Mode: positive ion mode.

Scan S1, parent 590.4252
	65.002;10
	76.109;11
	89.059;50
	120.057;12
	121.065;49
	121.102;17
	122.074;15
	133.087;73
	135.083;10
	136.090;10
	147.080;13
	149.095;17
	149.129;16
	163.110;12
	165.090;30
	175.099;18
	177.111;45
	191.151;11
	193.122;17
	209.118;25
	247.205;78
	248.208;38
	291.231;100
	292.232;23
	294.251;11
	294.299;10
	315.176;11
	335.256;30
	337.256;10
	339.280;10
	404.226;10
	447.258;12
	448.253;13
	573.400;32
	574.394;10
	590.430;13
[M+NH4]+ of C31H56O9; a weak lead is CCCCCCCCCc1ccc(OCCOCCOCCOCCOCCOCCOCCOCCO)cc1 or something close to it. Likely class: Benzene and substituted derivatives. (p = 0.52). Observed at 475 s.
Ranked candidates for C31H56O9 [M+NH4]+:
- CCCCCCC(C)(C)c1ccc(OCCOCCOCCOCCOCCOCCOCCOCCO)cc1: 0.19
- CCCCCCCCCc1ccc(OCCOCCOCCOCCOCCOCCOCCOCCO)cc1: 0.19
- not listed: 0.62
Peak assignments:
- 65.002 C4HO+
- 121.065 C8H9O+
- 121.102 C9H13+
- 147.080 C10H11O+
- 149.095 C10H13O+
- 165.090 C10H13O2+
- 193.122 C12H17O2+
- 209.118 C12H17O3+
- 247.205 C17H27O+
- 291.231 C19H31O2+
- 315.176 C23H23O+
- 337.256 C17H37O6+
- 404.226 C19H34NO8+
- 447.258 C22H39O9+
- 448.253 C21H38NO9+
- 573.400 C31H57O9+ (loss of NH3)
- 574.394 C30H56NO9+ (loss of CH4)
- 590.430 C31H60NO9+ precursor

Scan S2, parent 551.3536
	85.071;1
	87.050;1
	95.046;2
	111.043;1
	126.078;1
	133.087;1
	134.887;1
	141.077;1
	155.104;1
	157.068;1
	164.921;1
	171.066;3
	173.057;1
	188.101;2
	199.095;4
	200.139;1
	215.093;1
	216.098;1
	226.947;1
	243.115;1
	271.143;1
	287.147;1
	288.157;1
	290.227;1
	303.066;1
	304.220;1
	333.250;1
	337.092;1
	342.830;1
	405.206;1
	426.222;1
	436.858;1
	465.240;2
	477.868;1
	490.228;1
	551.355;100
Best ion formula, uncertain: C29H52NaO8+. Another ion of the same compound would help confirm this. Observed at 476 s.

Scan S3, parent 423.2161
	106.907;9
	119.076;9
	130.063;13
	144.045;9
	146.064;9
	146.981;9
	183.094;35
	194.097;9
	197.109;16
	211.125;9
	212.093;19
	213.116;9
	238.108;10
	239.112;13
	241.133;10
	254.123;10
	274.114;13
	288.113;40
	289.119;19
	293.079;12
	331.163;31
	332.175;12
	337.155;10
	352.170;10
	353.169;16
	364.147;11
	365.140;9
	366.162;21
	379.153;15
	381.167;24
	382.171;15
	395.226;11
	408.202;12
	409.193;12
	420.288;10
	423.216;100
Likely formula C27H26N4O ([M+H]+, ion C27H27N4O+). A better scan would help confirm this. (p = 0.81). Observed at 479 s.
Peak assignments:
- 144.045 C9H6NO+
- 183.094 C12H11N2+
- 194.097 C14H12N+
- 197.109 C13H13N2+
- 211.125 C14H15N2+
- 241.133 C15H17N2O+
- 288.113 C18H14N3O+
- 332.175 C21H22N3O+ (loss of C6H5N)
- 352.170 C25H22NO+ (loss of C2H5N3)
- 353.169 C24H21N2O+ (loss of C3H6N2)
- 364.147 C24H18N3O+ (loss of C3H9N)
- 365.140 C23H17N4O+ (loss of C4H10)
- 366.162 C24H20N3O+ (loss of C3H7N)
- 379.153 C24H19N4O+ (loss of C3H8)
- 395.226 C26H27N4+ (loss of CO)
- 423.216 C27H27N4O+ precursor

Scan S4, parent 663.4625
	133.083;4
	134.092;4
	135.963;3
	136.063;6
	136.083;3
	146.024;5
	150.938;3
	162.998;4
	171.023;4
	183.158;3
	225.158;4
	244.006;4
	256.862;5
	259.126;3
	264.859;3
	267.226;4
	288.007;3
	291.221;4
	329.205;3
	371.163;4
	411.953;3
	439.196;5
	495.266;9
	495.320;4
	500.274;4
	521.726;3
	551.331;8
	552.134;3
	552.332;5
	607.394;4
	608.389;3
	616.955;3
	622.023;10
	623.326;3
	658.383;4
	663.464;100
Best ion formula, uncertain: C33H68NaO11+. Another ion of the same compound would help confirm this. Observed at 490 s.

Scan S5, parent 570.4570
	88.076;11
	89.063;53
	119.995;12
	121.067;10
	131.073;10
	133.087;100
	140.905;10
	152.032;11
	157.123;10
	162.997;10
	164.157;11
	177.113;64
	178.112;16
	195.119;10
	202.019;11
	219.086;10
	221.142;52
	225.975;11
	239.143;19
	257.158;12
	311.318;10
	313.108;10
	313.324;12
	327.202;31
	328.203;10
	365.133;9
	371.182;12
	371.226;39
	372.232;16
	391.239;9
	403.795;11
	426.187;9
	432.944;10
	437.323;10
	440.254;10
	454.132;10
Best ion formula, uncertain: C29H64NO9+. (p = 0.58). Observed at 491 s.
Peak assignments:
- 121.067 C8H9O+
- 133.087 C6H13O3+
- 157.123 C9H17O2+
- 177.113 C8H17O4+
- 195.119 C15H15+
- 219.086 C9H15O6+
- 239.143 C17H19O+
- 327.202 C14H31O8+
- 371.226 C16H35O9+

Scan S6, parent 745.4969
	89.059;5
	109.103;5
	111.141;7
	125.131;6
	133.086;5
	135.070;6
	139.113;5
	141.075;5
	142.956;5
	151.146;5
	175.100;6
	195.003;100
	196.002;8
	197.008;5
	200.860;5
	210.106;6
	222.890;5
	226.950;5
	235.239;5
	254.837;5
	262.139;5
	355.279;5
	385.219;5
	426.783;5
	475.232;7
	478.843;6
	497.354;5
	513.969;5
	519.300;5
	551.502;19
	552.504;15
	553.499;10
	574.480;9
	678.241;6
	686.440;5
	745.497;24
Likely formula C38H75O10P ([M+Na]+, ion C38H75NaO10P+). Likely class: Glycerophospholipids. (p = 0.89). Observed at 496 s.
Peak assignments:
- 109.103 C8H13+
- 125.131 C9H17+
- 139.113 C9H15O+
- 195.003 C3H9NaO6P+
- 497.354 C28H49O7+
- 745.497 C38H75NaO10P+ precursor

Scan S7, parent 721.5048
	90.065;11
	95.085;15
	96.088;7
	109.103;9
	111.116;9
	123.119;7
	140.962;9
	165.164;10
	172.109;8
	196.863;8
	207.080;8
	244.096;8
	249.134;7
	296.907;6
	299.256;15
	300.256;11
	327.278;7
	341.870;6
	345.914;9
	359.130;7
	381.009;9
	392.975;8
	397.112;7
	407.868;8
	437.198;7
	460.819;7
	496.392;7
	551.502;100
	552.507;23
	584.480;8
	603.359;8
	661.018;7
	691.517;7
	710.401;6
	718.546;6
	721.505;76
Best ion formula, uncertain: C38H74O10P+. (p = 0.58). Observed at 501 s.
Ranked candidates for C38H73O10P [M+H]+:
- CCCCCCCCCCCCCCCC(=O)OCC(COP(=O)(O)OCC(=O)CO)OC(=O)CCCCCCCCCCCCCCC: 0.33
- not listed: 0.67
Peak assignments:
- 95.085 C7H11+
- 109.103 C8H13+
- 111.116 C8H15+
- 123.119 C9H15+
- 165.164 C12H21+
- 249.134 C11H21O6+
- 299.256 C18H35O3+
- 437.198 C19H34O9P+
- 721.505 C38H74O10P+ precursor

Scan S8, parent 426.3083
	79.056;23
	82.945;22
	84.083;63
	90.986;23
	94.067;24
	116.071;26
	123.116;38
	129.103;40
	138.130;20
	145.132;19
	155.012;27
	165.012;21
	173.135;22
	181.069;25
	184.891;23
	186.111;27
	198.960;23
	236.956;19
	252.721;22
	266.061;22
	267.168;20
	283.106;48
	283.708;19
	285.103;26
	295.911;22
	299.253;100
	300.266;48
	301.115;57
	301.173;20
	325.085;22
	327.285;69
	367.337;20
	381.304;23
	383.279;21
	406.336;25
Low-mass fragments fit 138.130 C9H16N+, 116.071 C5H10NO2+, 94.067 C6H8N+, 84.083 C5H10N+, 79.056 C6H7+. Commonly read as 84.083 (lysine or pipecolate immonium), though other structures fit. No formula scored well. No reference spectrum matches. Observed at 503 s.

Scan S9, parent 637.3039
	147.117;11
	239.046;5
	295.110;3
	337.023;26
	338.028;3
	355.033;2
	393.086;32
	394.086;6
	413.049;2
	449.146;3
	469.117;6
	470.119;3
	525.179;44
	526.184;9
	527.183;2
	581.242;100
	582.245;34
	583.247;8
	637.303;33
Best ion formula, uncertain: C33H51O8P2+. (p = 0.58). Observed at 505 s.
Peak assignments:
- 147.117 C11H15+
- 393.086 C15H23O8P2+
- 469.117 C21H27O8P2+
- 525.179 C25H35O8P2+
- 581.242 C29H43O8P2+ (loss of C4H8)
- 637.303 C33H51O8P2+ precursor

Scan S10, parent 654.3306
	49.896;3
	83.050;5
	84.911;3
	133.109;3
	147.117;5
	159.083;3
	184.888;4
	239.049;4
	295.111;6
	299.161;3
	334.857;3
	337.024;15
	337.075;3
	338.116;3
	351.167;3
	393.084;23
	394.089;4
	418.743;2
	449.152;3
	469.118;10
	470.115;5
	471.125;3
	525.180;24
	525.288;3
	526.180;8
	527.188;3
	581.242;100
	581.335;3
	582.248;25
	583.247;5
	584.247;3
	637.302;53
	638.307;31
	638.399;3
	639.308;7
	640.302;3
Precursor loses NH3 to 637.302. Ranked ion formulas (unconfirmed): C36H48NO10+ 0.30; C42H44N3O4+ 0.15. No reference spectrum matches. Observed at 507 s.

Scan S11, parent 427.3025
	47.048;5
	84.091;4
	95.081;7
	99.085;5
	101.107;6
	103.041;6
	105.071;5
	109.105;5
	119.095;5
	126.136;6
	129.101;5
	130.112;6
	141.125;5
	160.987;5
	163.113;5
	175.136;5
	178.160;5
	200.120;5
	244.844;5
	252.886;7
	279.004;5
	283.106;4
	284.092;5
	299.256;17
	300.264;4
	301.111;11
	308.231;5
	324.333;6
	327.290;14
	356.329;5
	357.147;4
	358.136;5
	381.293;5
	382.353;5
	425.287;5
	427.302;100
Low-mass fragments fit 101.107 C5H13N2+, 47.048 C2H7O+. No formula scored well. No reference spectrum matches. Observed at 510 s.

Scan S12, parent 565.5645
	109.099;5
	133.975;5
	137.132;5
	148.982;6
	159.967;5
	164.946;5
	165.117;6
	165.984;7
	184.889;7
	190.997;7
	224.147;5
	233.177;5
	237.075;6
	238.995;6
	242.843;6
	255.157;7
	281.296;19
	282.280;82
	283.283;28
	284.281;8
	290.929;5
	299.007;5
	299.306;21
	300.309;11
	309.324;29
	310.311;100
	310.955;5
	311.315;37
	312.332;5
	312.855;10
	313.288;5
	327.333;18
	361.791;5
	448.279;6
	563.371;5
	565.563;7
[M+H]+ of C36H72N2O2; a weak lead is N-[2-(hexadecanoylamino)ethyl]octadecanamide, CCCCCCCCCCCCCCCCCC(=O)NCCNC(=O)CCCCCCCCCCCCCCC or something close to it. A better scan would help confirm this. (p = 0.69). Observed at 511 s.
Ranked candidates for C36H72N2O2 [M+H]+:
- N-[2-(hexadecanoylamino)ethyl]octadecanamide, CCCCCCCCCCCCCCCCCC(=O)NCCNC(=O)CCCCCCCCCCCCCCC: 0.69
- not listed: 0.31
Peak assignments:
- 137.132 C10H17+
- 281.296 C18H37N2+
- 282.280 C18H36NO+
- 299.306 C18H39N2O+
- 309.324 C20H41N2+
- 310.311 C20H40NO+
- 313.288 C18H37N2O2+
- 565.563 C36H73N2O2+ precursor

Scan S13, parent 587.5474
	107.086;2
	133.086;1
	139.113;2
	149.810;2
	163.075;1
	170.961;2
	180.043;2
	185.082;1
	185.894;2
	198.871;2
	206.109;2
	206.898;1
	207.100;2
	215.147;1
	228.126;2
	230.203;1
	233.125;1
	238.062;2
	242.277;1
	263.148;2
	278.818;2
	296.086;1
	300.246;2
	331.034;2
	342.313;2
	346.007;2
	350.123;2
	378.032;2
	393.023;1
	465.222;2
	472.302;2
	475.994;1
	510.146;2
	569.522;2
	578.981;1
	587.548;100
Composition C36H72N2NaO2+; not identified further. Another ion of the same compound would help confirm this. Observed at 514 s.

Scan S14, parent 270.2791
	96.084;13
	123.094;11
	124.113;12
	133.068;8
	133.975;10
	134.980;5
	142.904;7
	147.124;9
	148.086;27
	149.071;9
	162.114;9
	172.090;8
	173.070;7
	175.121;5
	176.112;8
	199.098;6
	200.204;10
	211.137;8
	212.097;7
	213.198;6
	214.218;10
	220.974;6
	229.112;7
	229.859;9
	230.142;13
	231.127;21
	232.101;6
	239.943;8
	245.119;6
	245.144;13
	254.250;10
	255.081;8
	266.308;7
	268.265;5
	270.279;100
Precursor loses C4H8 to 214.218. No formula scored well. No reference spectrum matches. Observed at 516 s.

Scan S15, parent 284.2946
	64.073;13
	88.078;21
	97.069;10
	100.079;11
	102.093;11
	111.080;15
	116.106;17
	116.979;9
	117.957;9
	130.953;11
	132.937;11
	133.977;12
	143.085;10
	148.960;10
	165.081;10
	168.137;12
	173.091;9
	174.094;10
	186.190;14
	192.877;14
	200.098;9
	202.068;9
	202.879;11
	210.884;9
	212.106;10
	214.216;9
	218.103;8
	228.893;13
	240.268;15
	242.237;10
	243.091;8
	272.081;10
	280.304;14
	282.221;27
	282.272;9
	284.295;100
Best ion formula, uncertain: C18H38NO+. Some main peaks are unassigned, so the spectrum may be mixed. Observed at 521 s.

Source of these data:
Source: Staphylococcus aureus
MS platform: maxis
Study design: Untargeted metabolomics of two growth media, cation-adjusted Mueller-Hinton broth and RPMI, each with or without Staphylococcus aureus. The design compares culture against medium-only controls in each medium.
Preparation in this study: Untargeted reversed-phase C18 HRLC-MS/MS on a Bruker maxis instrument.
Run details: medium: CA-MHB
Data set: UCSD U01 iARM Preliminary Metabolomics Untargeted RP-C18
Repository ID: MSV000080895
